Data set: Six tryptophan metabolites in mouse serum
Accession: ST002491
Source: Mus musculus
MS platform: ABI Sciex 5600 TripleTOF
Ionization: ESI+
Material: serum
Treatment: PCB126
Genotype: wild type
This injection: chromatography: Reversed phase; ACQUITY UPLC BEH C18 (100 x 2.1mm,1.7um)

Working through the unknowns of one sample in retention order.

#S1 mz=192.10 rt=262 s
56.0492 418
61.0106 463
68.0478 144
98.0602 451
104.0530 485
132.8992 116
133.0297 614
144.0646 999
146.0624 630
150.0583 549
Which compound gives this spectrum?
Likely inorganic or metal-containing ion. This scan alone may not settle the call.

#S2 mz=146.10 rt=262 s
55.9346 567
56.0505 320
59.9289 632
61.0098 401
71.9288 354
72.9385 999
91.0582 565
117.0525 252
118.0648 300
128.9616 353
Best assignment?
Likely inorganic or metal-containing ion.

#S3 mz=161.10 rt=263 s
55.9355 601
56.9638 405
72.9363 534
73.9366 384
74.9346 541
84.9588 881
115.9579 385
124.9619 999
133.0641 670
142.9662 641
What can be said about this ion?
Likely inorganic or metal-containing ion. This scan alone may not settle the call. The spectrum may be mixed.

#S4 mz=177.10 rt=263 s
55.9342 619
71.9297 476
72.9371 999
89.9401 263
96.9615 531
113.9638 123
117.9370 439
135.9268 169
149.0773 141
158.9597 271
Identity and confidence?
Likely inorganic or metal-containing ion.

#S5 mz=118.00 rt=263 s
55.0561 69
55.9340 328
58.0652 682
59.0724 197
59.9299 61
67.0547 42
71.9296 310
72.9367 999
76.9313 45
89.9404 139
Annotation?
Likely inorganic or metal-containing ion.

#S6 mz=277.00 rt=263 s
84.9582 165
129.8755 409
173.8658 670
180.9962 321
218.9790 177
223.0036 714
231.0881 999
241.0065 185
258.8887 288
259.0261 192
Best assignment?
Likely inorganic or metal-containing ion. This scan alone may not settle the call.

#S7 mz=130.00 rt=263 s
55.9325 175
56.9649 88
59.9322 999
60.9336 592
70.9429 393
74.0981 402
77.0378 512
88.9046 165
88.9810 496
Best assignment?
Likely inorganic or metal-containing ion. This scan alone may not settle the call.

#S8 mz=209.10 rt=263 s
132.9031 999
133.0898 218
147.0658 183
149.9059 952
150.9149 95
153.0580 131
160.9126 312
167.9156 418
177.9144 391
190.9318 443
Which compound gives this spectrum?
Likely inorganic or metal-containing ion.

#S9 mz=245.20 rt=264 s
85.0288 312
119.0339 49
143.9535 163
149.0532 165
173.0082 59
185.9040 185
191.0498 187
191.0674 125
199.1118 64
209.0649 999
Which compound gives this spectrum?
Likely inorganic or metal-containing ion. This scan alone may not settle the call.

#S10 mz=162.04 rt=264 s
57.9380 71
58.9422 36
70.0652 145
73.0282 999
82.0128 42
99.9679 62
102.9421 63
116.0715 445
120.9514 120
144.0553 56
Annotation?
Formula: undetermined. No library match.

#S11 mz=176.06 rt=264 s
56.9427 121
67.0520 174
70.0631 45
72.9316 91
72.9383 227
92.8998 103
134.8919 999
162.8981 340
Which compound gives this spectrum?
Likely inorganic or metal-containing ion. This scan alone may not settle the call.

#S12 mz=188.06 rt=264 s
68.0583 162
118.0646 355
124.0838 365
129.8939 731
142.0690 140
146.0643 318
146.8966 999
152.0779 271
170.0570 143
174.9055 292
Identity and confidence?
Likely inorganic or metal-containing ion. This scan alone may not settle the call.

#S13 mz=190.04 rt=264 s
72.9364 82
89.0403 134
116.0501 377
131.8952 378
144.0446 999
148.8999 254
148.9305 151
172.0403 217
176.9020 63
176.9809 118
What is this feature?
Likely inorganic or metal-containing ion. This scan alone may not settle the call.

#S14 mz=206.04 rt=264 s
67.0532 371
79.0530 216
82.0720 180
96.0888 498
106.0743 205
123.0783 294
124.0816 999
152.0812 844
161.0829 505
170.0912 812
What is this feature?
Likely inorganic or metal-containing ion. This scan alone may not settle the call.

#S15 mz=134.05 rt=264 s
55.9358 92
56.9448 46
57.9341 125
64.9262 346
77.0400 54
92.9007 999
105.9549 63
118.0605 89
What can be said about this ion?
Likely inorganic or metal-containing ion.

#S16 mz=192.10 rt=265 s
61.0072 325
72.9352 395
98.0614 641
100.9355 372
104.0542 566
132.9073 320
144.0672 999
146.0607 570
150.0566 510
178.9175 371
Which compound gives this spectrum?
Likely inorganic or metal-containing ion. This scan alone may not settle the call.

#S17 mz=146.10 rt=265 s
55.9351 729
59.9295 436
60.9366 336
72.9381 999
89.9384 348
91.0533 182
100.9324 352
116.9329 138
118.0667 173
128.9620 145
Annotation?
Likely inorganic or metal-containing ion.

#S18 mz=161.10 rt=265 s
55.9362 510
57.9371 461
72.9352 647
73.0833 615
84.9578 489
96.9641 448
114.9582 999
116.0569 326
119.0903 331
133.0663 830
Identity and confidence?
Likely inorganic or metal-containing ion. This scan alone may not settle the call. The spectrum may be mixed.

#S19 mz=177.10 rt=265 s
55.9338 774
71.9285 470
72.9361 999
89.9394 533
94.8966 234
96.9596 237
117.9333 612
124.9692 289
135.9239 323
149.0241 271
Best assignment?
Likely inorganic or metal-containing ion.

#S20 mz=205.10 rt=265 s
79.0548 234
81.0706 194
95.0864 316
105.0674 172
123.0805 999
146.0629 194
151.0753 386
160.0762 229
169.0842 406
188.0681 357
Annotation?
Likely inorganic or metal-containing ion. This scan alone may not settle the call.

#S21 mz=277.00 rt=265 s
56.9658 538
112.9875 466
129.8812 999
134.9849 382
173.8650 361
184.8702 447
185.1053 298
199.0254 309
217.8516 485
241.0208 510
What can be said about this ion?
Likely inorganic or metal-containing ion. This scan alone may not settle the call.

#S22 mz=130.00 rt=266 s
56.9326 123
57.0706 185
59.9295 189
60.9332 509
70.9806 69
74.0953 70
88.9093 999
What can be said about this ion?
Likely inorganic or metal-containing ion. This scan alone may not settle the call.

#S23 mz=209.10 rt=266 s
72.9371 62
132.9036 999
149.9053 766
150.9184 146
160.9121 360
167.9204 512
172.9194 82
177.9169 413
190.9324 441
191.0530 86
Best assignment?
Likely inorganic or metal-containing ion.

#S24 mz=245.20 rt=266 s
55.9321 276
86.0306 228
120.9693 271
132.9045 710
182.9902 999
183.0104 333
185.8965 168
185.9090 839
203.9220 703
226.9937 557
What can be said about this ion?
Likely inorganic or metal-containing ion. This scan alone may not settle the call.

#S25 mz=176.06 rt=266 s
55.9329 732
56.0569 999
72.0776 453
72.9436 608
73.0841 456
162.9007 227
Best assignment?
Likely inorganic or metal-containing ion. This scan alone may not settle the call.

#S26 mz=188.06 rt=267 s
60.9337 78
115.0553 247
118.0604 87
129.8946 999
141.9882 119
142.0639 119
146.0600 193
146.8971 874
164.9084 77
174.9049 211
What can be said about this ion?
Likely inorganic or metal-containing ion.

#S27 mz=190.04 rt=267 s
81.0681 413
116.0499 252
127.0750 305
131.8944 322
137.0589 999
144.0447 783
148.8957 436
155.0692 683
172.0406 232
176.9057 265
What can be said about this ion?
Likely inorganic or metal-containing ion. This scan alone may not settle the call.

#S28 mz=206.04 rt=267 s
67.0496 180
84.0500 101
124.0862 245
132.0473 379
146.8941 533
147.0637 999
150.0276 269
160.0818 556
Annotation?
Likely inorganic or metal-containing ion. This scan alone may not settle the call.

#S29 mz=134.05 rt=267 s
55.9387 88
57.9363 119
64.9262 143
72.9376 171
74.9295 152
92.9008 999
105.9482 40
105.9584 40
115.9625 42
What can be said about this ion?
Likely inorganic or metal-containing ion.

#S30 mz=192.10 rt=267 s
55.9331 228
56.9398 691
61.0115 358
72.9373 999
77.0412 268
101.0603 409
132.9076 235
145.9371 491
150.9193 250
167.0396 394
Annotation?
Likely inorganic or metal-containing ion. This scan alone may not settle the call.
